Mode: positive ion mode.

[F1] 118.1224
42.0353;5
44.0502;83 = C2H6N+ (C4H10O lost)
45.0342;50 = C2H5O+ (C4H11N lost)
46.0648;15 = C2H8N+ (C4H8O lost)
58.0654;75 = C3H8N+ (C3H8O lost)
59.0733;100
70.0645;6 = C4H8N+ (C2H8O lost)
72.0811;80 = C4H10N+ (C2H6O lost)
74.0967;22 = C4H12N+ (C2H4O lost)
100.1111;59 = C6H14N+ (H2O lost)
118.1218;22 = C6H16NO+ (precursor)
Assignment: Likely N,N-Diethylethanolamine, CCN(CC)CCO (C6H15NO, [M+H]+). Class: Organonitrogen compounds.
Structure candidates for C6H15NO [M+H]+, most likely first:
  N,N-Diethylethanolamine, CCN(CC)CCO 80%
  something else 20%

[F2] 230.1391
42.0342;11 = C2H4N+ (C10H12N4 lost)
55.0532;4 = C4H7+ (C8H9N5 lost)
62.0587;2
66.0325;4
67.0285;5 = C3H3N2+ (C9H13N3 lost)
79.0563;7
82.0647;8 = C5H8N+ (C7H8N4 lost)
107.0601;5 = C6H7N2+ (C6H9N3 lost)
124.0861;29 = C6H10N3+ (C6H6N2 lost)
131.0561;3
138.0328;4
147.0851;1
148.0864;16 = C8H10N3+ (C4H6N2 lost)
149.0809;16 = C7H9N4+ (C5H7N lost)
175.0970;3 = C9H11N4+ (C3H5N lost)
188.0811;5
200.0076;1
212.2334;3
213.1183;3
230.1400;100 = C12H16N5+ (precursor)
Assignment: Tentative composition C12H16N5+.

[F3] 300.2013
45.0346;88
57.0691;16 = C4H9+
72.0427;5
73.0644;13 = C4H9O+
74.0942;9
76.0754;19
81.0696;6 = C6H9+
89.0597;100 = C4H9O2+ (piece *CCOCCO)
95.0826;13
111.0445;6 = C6H7O2+ (C6H23NO5 lost)
133.0859;36 = C6H13O3+ (piece *CCOCCOCCO)
153.0537;10 = C8H9O3+ (C4H21NO4 lost)
175.1412;6
177.1112;21
201.1046;7
244.2586;9
265.1604;9
Assignment: Likely Hexaethylene glycol, OCCOCCOCCOCCOCCOCCO (C12H26O7, [M+NH4]+).
Structure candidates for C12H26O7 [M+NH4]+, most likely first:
  Hexaethylene glycol, OCCOCCOCCOCCOCCOCCO 87%
  something else 13%

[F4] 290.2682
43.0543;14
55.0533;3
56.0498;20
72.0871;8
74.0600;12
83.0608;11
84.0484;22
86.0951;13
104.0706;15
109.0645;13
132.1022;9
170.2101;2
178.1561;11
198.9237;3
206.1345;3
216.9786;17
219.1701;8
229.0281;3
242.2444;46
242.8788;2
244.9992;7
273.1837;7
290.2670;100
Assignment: Tentative composition C16H36NO3+. This scan alone may not settle the call.

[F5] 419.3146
43.0547;55 = C3H7+
45.0456;100
57.0706;46 = C4H9+
59.0604;93
71.0481;19 = C4H7O+
71.0857;98 = C5H11+
73.0643;27 = C4H9O+
85.1009;96 = C6H13+
97.1001;45 = C7H13+
97.1282;3
119.1426;5
149.0225;41 = C8H5O3+
149.0530;5
402.2054;10
Assignment: Tentative composition C26H43O4+. The call may need more than this one scan.

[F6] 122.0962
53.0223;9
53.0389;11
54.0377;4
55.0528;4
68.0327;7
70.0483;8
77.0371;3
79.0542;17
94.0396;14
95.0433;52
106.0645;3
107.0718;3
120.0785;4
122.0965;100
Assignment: Ion formula C8H12N+; adduct and structure open.

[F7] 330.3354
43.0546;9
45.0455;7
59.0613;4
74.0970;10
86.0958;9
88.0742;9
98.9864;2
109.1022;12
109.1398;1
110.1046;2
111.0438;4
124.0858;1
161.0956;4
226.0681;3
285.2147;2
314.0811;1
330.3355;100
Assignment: Tentative composition C20H44NO2+.

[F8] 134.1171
42.0338;5 = C2H4N+ (C4H12O2 lost)
45.0337;3
46.0359;3
64.9275;12
74.0605;10 = C3H8NO+ (C3H8O lost)
79.0530;6
86.0961;100 = C5H12N+ (CH4O2 lost)
102.0924;10
107.0592;13
116.1037;3
134.1157;5 = C6H16NO2+ (precursor)
Assignment: Tentative composition C6H16NO2+. The call may need more than this one scan.

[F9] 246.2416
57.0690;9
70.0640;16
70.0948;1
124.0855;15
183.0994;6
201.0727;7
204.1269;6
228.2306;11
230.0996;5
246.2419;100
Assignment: Ion formula C14H32NO2+; adduct and structure open.

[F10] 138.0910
43.0185;4 = C2H3O+ (C6H9N lost)
57.0579;4
67.0535;9 = C5H7+ (C3H5NO lost)
79.0527;2
82.0643;3 = C5H8N+ (C3H4O lost)
83.0604;3
91.0539;4 = C7H7+ (CH5NO lost)
92.0464;3
93.0685;4
94.0664;3
95.0727;10
96.0815;3 = C6H10N+ (C2H2O lost)
106.0636;6
120.0791;13
121.0883;46 = C8H11N+•
123.0648;2
138.0907;100 = C8H12NO+ (precursor)
Assignment: C8H12NO+; most likely C8H11NO as [M+H]+. No structure assigned.
Structure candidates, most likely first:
  2,4,6-Trimethylpyridine 1-oxide, Cc1cc(C)[n+]([O-])c(C)c1 as [M+H]+ 25%
  1-hydroxy-2,4,5-trimethylpyridin-1-ium, Cc1cc(C)[n+](O)cc1C as [M]+ 13%
  1-hydroxy-2,3,6-trimethylpyridin-1-ium, Cc1ccc(C)[n+](O)c1C as [M]+ 9%
  1-hydroxy-2,3,4-trimethylpyridin-1-ium, Cc1cc[n+](O)c(C)c1C as [M]+ 7%
  2,3,5-trimethyl-1-oxidopyridin-1-ium, Cc1cc(C)c(C)[n+]([O-])c1 as [M+H]+ 4%
  something else 42%

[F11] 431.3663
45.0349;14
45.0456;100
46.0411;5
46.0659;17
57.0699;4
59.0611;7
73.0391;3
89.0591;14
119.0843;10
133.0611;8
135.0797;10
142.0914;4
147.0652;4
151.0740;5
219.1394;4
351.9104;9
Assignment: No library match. Formula: undetermined. Fragments with one fitting formula: 89.0591 C4H9O2+, 59.0611 C2H7N2+, 46.0659 C2H8N+.

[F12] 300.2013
45.0340;90 = C2H5O+
57.0700;8 = C4H9+
86.0599;7
89.0592;100 = C4H9O2+ (piece *CCOCCO)
113.0584;8 = C6H9O2+ (C6H21NO5 lost)
133.0859;15 = C6H13O3+ (piece *CCOCCOCCO)
177.1107;14
193.1788;4
210.1867;19
254.2437;4
282.2605;10
283.1684;5
Assignment: Likely Hexaethylene glycol, OCCOCCOCCOCCOCCOCCO (C12H26O7, [M+NH4]+).
Structure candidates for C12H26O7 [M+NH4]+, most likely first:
  Hexaethylene glycol, OCCOCCOCCOCCOCCOCCO 89%
  something else 11%

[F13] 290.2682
43.0552;5 = C3H7+
56.0500;11 = C3H6N+
57.0690;10 = C4H9+
58.0646;17 = C3H8N+
86.0601;18 = C4H8NO+
118.0854;10 = C5H12NO2+ (C11H24O lost)
121.0313;7
122.0836;14
156.0882;7
169.0863;8
189.1134;10
216.9786;16
230.0918;7
242.2458;100 = C15H32NO+ (CH4O2 lost)
248.1472;9
272.2535;10
290.2664;59 = C16H36NO3+ (precursor)
Assignment: C16H36NO3+; most likely C16H35NO3 as [M+H]+. No structure assigned.

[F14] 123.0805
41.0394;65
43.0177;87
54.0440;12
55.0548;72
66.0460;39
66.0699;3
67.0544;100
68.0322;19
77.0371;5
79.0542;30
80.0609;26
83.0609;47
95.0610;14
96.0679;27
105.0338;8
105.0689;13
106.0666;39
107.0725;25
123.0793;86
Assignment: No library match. Candidate ion formulas, none certain: C8H11O+ (score 0.96, explains 56%). The first would be C8H10O as [M+H]+. If C8H11O+: main product ions: 105.0689 C8H9+, 79.0542 C6H7+, 67.0544 C5H7+, 55.0548 C4H7+, 43.0177 C2H3O+, 41.0394 C3H5+. Neutral losses: H2O to 105.0689.

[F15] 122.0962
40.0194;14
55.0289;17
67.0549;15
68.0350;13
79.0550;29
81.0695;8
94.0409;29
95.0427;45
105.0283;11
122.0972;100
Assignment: Ion formula C8H12N+; adduct and structure open.

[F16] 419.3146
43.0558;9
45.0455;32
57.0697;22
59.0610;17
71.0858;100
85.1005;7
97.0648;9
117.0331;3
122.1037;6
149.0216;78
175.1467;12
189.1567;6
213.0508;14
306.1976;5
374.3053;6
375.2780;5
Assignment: Tentative composition C26H43O4+. The call may need more than this one scan. Much of the strong signal is not assigned to this ion.

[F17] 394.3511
45.0334;45 = C2H5O+
45.0446;26
71.0848;21 = C5H11+
71.1028;4
89.0607;77
97.0988;37
111.0780;26
127.1473;15 = C9H19+
133.0847;78
134.0905;37
161.1378;8
164.1080;3
168.0963;7
169.1970;24
195.1019;21
195.1217;100 = C8H19O5+ (C13H29N lost)
223.0848;9
251.0825;3
295.1664;5
336.1326;23
394.3500;4 = C21H48NO5+ (precursor)
Assignment: Tentative composition C21H48NO5+. The call may need more than this one scan.
Structure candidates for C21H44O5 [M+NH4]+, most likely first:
  2-[2-[2-(2-tridecoxyethoxy)ethoxy]ethoxy]ethanol, CCCCCCCCCCCCCOCCOCCOCCOCCO 10%
  something else 90%

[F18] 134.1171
44.0492;6 = C2H6N+ (C4H10O2 lost)
45.0364;4
46.0295;8 = CH4NO+ (C5H12O lost)
58.0641;3
64.9275;16
66.0315;4
86.0962;100 = C5H12N+ (CH4O2 lost)
92.0500;10
93.0425;4
105.9521;6
119.0736;11
134.1200;6
Assignment: Tentative composition C6H16NO2+. The call may need more than this one scan.

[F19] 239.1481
45.0343;100 = C2H5O+ (C8H18O5 lost)
81.0714;10
89.0595;74 = C4H9O2+ (C6H14O4 lost)
91.0541;4 = C7H7+ (C3H16O6 lost)
97.0656;4 = C6H9O+ (C4H14O5 lost)
123.0798;4 = C8H11O+ (C2H12O5 lost)
133.0843;4
139.1096;4
175.0952;4 = C8H15O4+ (C2H8O2 lost)
Assignment: [M+H]+ of C10H22O6; best candidate, uncertain: pentaethylene glycol, OCCOCCOCCOCCOCCO. Class: Organooxygen compounds.
Structure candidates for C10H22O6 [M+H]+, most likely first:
  pentaethylene glycol, OCCOCCOCCOCCOCCO 65%
  something else 35%

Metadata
Sample origin: Homo sapiens
MS platform: 6545 Q-TOF LC/MS
Project: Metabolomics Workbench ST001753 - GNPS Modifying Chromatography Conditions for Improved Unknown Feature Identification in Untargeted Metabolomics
